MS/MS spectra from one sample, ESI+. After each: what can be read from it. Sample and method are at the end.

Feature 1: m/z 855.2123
149.0186/44
167.0338/55 = C8H7O4+
223.0461/89
224.0460/66 = C14H8O3+•
225.0427/52
239.0826/40
267.9841/37
281.0400/41
284.9961/91
285.9984/33
286.9984/62
299.0490/218
300.0506/81
301.0464/97 = C17H10NaO4+
341.0092/72
342.0078/50
343.0048/34
355.0599/418
356.0619/416
357.0583/305 = C16H14NaO8+
358.0575/99
359.0193/195
360.0233/92
361.0181/127 = C16H9O10+
371.0937/101 = C14H20NaO10+
372.0934/57
373.0880/156
374.0896/57
375.0736/43 = C9H20NaO14+
415.0339/36 = C10H16NaO16+
429.0828/58 = C21H17O10+
430.0880/75
431.0797/57 = C15H20NaO13+
446.1078/39
447.1121/44
855.2101/1000 = precursor
ID: Best ion formula, uncertain: C42H40NaO18+. A better scan would help confirm this. Eluted at 459 s.

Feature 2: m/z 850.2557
73.0094/45
91.0243/21
149.0189/68
167.0338/45 = C8H7O4+
222.0666/21
223.0458/144 = C7H11O8+
224.0447/80
225.0278/57
266.9855/73
268.9653/31
281.0387/105
283.0372/27
284.9958/171 = C6H7NO12+•
285.9954/31
297.0682/69
299.0511/273
300.0533/88
301.0470/30
341.0070/83
355.0620/1000
356.0639/342
357.0569/169
358.0608/58
359.0215/261
360.0220/97
361.0150/65
371.0930/347
372.0937/180
373.0902/73
415.0308/34
429.0844/157 = C24H15NO7+•
430.0849/101
431.0807/39
445.1127/85 = C22H21O10+
446.1141/21
503.0986/30
ID: Best ion formula, uncertain: C42H44NO18+. Another ion of the same compound would help confirm this. Eluted at 459 s.

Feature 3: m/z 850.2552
149.0202/45
167.0338/59 = C8H7O4+
207.0182/40
221.0647/61 = C8H13O7+
223.0463/328
224.0466/48
225.0226/46
266.9827/85 = C3H7O14+
281.0359/80 = C5H13O13+
284.9941/235 = C3H9O15+
285.9969/88
297.0704/97
298.0713/51 = C16H12NO5+
299.0513/382
300.0505/110 = C15H10NO6+
301.0441/100
303.0087/37
341.0102/118
355.0614/1000
356.0624/453
357.0567/270
358.0586/57
359.0193/303
360.0193/122 = C12H10NO12+
361.0211/84
371.0932/413
372.0918/168 = C15H18NO10+
373.0945/96
374.0693/47
415.0323/92
429.0843/221 = C24H15NO7+•
430.0849/96
431.0804/44
445.1143/125 = C22H21O10+
446.1135/64 = C14H24NO15+
447.1199/49
ID: Best ion formula, uncertain: C42H44NO18+. Another ion of the same compound would help confirm this. Eluted at 460 s.

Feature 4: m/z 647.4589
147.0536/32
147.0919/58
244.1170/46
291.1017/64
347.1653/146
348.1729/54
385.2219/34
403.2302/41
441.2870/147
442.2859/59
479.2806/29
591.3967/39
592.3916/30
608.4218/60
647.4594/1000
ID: Best ion formula, uncertain: C42H64O3P+. A better scan would help confirm this. Eluted at 469 s.

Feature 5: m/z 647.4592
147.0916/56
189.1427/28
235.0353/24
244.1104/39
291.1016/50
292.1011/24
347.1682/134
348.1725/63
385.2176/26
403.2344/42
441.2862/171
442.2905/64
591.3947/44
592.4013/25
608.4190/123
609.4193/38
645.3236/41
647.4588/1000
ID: Losses from the precursor: C4H8 to 591.3947. By mass alone: 147.0916 C9H11N2+. No confident formula. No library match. Eluted at 470 s.

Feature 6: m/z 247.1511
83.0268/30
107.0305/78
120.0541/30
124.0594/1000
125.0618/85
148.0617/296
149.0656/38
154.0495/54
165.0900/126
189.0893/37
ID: No confident formula. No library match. Eluted at 475 s.

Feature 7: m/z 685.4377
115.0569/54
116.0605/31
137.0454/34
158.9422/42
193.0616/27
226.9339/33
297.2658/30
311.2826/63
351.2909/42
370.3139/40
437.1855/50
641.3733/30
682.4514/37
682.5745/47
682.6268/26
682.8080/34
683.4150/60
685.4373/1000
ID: Ion formula C42H63NaO4P+; adduct and structure open. Another ion of the same compound would help confirm this. Eluted at 494 s.

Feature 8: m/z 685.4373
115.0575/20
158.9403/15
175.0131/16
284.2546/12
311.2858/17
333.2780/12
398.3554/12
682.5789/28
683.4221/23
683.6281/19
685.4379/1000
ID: Ion formula C42H63NaO4P+; adduct and structure open. Another ion of the same compound would help confirm this. Eluted at 494 s.

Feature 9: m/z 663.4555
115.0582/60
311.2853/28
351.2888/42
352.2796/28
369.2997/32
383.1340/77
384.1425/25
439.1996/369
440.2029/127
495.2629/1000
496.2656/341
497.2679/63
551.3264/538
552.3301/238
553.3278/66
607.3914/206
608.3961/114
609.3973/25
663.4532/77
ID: Ion formula C42H64O4P+; adduct and structure open. A better scan would help confirm this. Eluted at 498 s.

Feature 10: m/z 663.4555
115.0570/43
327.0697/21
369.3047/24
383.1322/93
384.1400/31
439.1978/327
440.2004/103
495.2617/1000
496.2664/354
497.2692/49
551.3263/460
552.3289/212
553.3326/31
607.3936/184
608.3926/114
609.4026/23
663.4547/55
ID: Ion formula C42H64O4P+; adduct and structure open. A better scan would help confirm this. Eluted at 499 s.

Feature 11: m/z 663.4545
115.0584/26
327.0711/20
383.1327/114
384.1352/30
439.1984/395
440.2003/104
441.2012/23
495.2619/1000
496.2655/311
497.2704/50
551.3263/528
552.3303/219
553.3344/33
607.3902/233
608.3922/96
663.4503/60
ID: Ion formula C42H64O4P+; adduct and structure open. A better scan would help confirm this. Eluted at 502 s.

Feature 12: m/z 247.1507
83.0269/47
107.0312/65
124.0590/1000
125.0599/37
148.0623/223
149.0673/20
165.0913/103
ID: No confident formula. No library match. Eluted at 509 s.

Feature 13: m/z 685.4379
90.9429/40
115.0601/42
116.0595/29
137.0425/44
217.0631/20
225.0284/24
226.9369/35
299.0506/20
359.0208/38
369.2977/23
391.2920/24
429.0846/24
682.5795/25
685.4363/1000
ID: Best ion formula, uncertain: C42H63NaO4P+. Another ion of the same compound would help confirm this. Eluted at 535 s.

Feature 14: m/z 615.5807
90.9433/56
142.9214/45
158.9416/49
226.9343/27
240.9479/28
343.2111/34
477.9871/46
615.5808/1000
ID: Likely inorganic or metal-containing ion. Eluted at 537 s.

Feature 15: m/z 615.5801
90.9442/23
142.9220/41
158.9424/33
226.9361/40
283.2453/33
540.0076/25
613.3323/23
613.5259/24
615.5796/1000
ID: Likely inorganic or metal-containing ion. Eluted at 540 s.

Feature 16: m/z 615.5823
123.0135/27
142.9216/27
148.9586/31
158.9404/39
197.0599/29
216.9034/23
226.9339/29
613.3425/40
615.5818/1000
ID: Likely inorganic or metal-containing ion. Eluted at 543 s.

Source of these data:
Organism: Staphylococcus sp.
Acquired on: impact HD
Preparation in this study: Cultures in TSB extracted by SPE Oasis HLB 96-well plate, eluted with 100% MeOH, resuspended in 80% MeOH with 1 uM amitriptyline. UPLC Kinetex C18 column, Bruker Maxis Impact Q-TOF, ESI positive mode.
Medium: TSB
Material: culture extract of skin isolate
Extract: SPE HLB, 100% MeOH elution
Setting: human skin isolate
Project: Human Skin Microbiome Isolates
MassIVE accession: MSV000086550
